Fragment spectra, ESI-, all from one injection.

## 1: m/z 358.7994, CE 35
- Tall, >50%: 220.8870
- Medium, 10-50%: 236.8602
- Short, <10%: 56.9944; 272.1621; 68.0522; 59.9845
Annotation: Reads as inorganic or metal-containing ion. Retention time: 984 s.

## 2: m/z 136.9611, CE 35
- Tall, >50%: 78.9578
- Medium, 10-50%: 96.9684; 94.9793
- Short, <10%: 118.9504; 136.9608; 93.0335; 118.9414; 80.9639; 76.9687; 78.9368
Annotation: Reads as inorganic or metal-containing ion. The spectrum may be mixed. Retention time: 684 s.

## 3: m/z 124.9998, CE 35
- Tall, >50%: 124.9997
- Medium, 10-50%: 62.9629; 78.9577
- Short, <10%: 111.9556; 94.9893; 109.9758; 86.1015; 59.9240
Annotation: Reads as inorganic or metal-containing ion. Retention time: 223 s.

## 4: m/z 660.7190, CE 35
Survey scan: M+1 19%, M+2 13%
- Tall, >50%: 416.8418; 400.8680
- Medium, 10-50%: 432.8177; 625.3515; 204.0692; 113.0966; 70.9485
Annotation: Reads as inorganic or metal-containing ion. Retention time: 985 s.

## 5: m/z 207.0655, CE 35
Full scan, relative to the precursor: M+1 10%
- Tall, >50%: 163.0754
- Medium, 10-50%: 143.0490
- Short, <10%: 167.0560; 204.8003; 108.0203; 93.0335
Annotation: Losses from the precursor: CO2 to 163.0754, CH2O2 + H2O to 143.0490. Formula: undetermined. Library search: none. Retention time: 200 s.

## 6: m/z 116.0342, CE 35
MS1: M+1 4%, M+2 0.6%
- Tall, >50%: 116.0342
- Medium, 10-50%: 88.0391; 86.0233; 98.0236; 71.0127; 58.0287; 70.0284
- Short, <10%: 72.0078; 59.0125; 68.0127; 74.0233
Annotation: Losses from the precursor: H2O to 98.0236, CO to 88.0391, CH2O to 86.0233, CH3NO to 71.0127. Formula: undetermined. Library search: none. Retention time: 386 s.

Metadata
Sample origin: Mus musculus
Instrument: Thermo Q Exactive Orbitrap
Preparation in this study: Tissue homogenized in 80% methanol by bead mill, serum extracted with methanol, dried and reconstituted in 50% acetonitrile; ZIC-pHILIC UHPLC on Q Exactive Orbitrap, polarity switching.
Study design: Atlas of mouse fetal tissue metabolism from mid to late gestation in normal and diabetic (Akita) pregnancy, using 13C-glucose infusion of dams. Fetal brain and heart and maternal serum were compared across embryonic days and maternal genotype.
Treatment: 13C-glucose infusion of dam for 3 hours
Material: fetal heart
Time: embryonic day 10
Health: diabetic pregnancy (hyperglycemic)
Genotype: Akita diabetic dam
Project: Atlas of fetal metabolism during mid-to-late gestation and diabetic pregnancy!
